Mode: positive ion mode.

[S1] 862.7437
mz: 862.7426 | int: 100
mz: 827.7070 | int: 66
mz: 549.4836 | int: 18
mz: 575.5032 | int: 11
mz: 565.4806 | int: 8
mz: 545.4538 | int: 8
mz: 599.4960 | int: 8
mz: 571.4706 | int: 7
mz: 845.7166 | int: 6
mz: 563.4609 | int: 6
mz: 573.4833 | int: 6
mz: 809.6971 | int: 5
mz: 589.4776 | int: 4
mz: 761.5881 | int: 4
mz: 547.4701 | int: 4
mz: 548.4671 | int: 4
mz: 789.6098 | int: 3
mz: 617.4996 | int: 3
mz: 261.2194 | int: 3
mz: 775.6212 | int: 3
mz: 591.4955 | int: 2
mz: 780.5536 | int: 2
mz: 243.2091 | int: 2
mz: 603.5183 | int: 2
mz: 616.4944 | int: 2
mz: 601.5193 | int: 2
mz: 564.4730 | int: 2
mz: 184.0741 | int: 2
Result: Best ion formula, uncertain: C53H98NO7+. What was isolated is the M+2 isotope of that ion. RT = 9.0 min

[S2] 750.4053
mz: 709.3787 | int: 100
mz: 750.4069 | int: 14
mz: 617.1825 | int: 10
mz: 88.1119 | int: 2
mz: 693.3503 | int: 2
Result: Candidate ion formulas, none certain: C39H60NO13+, score 0.30. RT = 9.0 min

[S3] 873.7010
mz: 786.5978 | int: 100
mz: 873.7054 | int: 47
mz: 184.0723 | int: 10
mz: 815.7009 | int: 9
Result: Best ion formula, uncertain: C49H98N2O8P+. RT = 9.0 min.
Annotated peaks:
m/z 873.7054 precursor
m/z 815.7009 C47H96N2O6P+ (loss of C2H2O2)
m/z 786.5978 C44H85NO8P+ (loss of C5H13N)
m/z 184.0723 C9H12O4+•

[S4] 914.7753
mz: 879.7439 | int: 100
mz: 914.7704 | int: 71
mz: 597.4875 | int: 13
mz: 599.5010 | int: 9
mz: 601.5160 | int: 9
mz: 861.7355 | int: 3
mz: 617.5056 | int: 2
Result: Losses from the precursor: H2O + NH3 to 879.7439. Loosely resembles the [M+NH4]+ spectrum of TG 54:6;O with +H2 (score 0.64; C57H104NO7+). RT = 9.0 min

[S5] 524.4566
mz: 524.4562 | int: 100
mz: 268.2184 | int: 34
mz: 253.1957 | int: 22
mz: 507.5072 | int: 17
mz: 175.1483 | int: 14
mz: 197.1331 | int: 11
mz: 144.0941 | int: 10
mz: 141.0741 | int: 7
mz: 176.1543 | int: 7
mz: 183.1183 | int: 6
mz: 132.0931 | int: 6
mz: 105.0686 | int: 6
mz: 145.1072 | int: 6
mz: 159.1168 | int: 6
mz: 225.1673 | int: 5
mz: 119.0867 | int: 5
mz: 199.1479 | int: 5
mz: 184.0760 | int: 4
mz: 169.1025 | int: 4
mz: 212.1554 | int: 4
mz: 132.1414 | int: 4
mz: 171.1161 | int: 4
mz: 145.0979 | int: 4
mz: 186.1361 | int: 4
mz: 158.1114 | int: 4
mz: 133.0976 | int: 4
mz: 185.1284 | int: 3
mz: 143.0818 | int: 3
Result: By mass alone: 171.1161 C13H15+, 159.1168 C12H15+. RT = 9.1 min

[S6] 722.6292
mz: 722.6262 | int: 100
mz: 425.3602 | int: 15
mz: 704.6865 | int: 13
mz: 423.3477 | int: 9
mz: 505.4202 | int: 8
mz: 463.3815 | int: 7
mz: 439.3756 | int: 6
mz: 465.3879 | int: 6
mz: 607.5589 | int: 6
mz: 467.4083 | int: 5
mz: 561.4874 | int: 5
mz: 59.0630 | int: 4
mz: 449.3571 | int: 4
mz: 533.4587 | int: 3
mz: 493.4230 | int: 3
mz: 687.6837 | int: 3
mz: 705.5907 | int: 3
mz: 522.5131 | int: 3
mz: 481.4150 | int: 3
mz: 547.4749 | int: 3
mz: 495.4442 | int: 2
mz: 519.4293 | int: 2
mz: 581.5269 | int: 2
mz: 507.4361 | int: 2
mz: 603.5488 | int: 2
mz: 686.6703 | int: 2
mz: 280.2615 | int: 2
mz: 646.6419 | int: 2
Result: Best ion formula, uncertain: C44H84NO6+. RT = 9.1 min

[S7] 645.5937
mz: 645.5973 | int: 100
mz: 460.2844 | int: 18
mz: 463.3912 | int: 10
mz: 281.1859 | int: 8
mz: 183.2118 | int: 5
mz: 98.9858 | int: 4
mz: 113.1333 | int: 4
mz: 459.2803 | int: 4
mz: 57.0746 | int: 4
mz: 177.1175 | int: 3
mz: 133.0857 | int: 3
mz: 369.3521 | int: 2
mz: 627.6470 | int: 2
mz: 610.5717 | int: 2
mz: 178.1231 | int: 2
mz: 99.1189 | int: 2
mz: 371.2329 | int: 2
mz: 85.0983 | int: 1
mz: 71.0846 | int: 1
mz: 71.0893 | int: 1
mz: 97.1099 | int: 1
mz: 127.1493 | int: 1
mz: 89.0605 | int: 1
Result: Best ion formula, uncertain: C39H82O4P+. A better scan would help confirm this. RT = 9.1 min

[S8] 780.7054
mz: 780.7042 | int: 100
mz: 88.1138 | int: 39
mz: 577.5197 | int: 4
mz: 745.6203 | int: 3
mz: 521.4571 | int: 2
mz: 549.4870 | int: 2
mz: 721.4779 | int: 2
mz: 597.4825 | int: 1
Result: Ion formula C48H94NO6+; adduct and structure open. A better scan would help confirm this. RT = 9.2 min

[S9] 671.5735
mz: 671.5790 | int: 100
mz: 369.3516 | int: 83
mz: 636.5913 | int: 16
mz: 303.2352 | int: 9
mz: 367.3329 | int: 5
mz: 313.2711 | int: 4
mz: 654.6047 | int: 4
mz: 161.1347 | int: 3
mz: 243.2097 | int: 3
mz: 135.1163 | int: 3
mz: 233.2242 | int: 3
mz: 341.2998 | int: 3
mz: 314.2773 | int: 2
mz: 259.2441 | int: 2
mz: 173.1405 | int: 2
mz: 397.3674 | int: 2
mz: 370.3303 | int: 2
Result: Probably CE 20:5, C47H74O2, as [M+H]+. A better scan would help confirm this. Confidence 0.71. RT = 9.2 min.
Annotated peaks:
m/z 671.5790 precursor
m/z 369.3516 C27H45+

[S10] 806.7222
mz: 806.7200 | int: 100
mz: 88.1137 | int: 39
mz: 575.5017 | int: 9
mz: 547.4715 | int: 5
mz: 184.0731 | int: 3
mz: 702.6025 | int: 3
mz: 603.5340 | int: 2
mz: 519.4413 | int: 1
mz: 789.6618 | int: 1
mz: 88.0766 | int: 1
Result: Ion formula C50H96NO6+; adduct and structure open. RT = 9.2 min

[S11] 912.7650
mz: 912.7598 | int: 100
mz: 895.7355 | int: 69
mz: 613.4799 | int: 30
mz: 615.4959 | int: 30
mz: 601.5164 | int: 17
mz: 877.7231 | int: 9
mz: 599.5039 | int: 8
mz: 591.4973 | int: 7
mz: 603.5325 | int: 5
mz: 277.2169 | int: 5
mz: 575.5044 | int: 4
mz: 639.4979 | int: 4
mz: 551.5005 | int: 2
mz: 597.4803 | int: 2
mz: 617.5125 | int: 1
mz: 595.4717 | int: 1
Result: Best ion formula, uncertain: C57H102NO7+. RT = 9.3 min.
Annotated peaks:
m/z 912.7598 precursor
m/z 895.7355 C57H99O7+ (loss of NH3)
m/z 877.7231 C57H97O6+ (loss of H2O + NH3)
m/z 639.4979 C41H67O5+
m/z 615.4959 C39H67O5+
m/z 613.4799 C39H65O5+
m/z 603.5325 C39H71O4+
m/z 601.5164 C39H69O4+
m/z 599.5039 C39H67O4+
m/z 591.4973 C37H67O5+
m/z 575.5044 C37H67O4+
m/z 277.2169 C18H29O2+

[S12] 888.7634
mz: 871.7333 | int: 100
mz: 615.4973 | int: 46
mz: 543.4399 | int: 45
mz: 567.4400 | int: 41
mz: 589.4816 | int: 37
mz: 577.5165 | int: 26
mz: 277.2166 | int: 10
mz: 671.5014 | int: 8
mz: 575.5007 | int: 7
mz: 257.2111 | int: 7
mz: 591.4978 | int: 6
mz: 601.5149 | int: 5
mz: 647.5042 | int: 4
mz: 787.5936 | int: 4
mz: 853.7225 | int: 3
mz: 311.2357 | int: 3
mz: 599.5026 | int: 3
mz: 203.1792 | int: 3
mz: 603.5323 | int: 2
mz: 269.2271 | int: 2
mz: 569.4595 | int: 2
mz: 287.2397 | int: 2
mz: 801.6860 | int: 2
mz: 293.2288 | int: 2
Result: Ion formula C55H102NO7+; adduct and structure open. Likely class: Glycerolipids. Confidence 0.99. RT = 9.4 min.
Annotated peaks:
m/z 615.4973 C39H67O5+
m/z 591.4978 C37H67O5+
m/z 589.4816 C37H65O5+
m/z 577.5165 C37H69O4+
m/z 575.5007 C37H67O4+
m/z 543.4399 C35H59O4+
m/z 277.2166 C18H29O2+
m/z 257.2111 C15H29O3+

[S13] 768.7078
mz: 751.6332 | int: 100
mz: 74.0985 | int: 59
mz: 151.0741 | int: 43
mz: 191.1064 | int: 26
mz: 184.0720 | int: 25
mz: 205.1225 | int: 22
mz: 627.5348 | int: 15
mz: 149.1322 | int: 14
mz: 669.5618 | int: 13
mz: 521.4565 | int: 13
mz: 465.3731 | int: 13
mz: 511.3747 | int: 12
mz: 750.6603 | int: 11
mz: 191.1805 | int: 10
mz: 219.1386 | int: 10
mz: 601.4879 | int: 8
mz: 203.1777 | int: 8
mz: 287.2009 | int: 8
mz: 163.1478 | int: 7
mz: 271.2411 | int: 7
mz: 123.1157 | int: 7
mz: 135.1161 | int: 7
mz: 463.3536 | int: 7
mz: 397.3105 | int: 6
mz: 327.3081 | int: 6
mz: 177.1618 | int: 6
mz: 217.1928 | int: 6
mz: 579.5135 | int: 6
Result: By mass alone: 163.1478 C12H19+, 149.1322 C11H17+, 135.1161 C10H15+. RT = 9.5 min

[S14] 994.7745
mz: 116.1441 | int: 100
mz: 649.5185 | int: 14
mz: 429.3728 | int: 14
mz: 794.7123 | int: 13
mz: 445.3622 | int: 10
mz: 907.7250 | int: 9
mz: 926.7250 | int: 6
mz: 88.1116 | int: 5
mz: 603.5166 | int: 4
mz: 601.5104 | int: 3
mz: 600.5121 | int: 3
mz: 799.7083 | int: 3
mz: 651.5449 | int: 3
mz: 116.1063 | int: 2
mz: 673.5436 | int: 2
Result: By mass alone: 116.1441 C7H18N+, 88.1116 C5H14N+. RT = 10.0 min

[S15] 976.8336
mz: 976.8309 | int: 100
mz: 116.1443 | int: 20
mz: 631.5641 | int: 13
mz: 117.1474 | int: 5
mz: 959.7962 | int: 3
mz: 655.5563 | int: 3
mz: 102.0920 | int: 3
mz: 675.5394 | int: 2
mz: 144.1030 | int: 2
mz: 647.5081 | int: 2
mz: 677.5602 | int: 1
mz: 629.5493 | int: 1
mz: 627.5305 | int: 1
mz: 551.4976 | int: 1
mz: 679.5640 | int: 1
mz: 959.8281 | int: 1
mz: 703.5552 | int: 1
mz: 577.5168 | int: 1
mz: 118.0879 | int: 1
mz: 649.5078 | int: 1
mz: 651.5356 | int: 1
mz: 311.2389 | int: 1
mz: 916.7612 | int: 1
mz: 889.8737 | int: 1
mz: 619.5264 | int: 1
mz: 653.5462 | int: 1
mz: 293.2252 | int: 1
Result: Best ion formula, uncertain: C63H110NO6+. Confidence 0.75. RT = 10.5 min.
Annotated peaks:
m/z 976.8309 precursor
m/z 679.5640 C45H75O4+
m/z 675.5394 C41H73NO6+•
m/z 655.5563 C42H73NO4+•
m/z 631.5641 C41H75O4+
m/z 629.5493 C41H73O4+
m/z 577.5168 C37H69O4+

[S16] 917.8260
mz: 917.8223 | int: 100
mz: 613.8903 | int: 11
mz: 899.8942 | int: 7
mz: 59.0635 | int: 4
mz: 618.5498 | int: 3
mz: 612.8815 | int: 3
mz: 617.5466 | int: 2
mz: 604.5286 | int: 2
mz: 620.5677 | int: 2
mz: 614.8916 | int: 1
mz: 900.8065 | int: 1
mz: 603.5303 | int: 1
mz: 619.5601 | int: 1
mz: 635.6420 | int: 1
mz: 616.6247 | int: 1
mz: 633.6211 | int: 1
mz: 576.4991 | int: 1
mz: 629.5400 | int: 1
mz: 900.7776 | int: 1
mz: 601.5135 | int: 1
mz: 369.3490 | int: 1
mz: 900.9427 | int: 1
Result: Ion formula C57H109N2O6+; adduct and structure open. Another ion of the same compound would help confirm this. RT = 10.6 min

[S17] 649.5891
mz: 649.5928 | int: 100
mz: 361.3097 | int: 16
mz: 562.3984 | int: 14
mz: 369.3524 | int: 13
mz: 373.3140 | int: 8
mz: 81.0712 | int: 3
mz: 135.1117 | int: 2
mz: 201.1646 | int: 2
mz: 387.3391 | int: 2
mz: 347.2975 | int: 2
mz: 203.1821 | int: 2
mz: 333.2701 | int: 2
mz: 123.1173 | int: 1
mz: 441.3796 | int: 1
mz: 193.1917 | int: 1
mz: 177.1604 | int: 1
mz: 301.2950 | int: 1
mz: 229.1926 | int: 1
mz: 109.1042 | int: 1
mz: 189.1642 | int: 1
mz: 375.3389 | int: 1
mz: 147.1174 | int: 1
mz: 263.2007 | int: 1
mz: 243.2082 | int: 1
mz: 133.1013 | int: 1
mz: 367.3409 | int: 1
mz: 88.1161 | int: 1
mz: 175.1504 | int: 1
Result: Ion formula C45H77O2+; adduct and structure open. A better scan would help confirm this. RT = 10.7 min

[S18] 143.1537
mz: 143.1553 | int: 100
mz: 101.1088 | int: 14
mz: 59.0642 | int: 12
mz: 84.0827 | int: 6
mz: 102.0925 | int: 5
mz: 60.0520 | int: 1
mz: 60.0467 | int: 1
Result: Best ion formula, uncertain: C8H19N2+. This spectrum alone may not be enough to confirm it. RT = 10.8 min

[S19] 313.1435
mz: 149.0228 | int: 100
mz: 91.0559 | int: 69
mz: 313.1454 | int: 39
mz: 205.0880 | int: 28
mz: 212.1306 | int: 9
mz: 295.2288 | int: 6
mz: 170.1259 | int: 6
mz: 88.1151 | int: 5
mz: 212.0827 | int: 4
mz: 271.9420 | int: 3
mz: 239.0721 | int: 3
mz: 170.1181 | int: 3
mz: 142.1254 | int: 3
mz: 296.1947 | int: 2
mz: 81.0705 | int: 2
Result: Best ion formula, uncertain: C19H21O4+. This spectrum alone may not be enough to confirm it. Confidence 0.65. RT = 11.0 min.
Chance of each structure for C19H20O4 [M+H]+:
Benzyl butyl phthalate, CCCCOC(=O)c1ccccc1C(=O)OCc1ccccc1 (55%)
none of these (45%)
Annotated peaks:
m/z 313.1454 precursor
m/z 149.0228 C8H5O3+

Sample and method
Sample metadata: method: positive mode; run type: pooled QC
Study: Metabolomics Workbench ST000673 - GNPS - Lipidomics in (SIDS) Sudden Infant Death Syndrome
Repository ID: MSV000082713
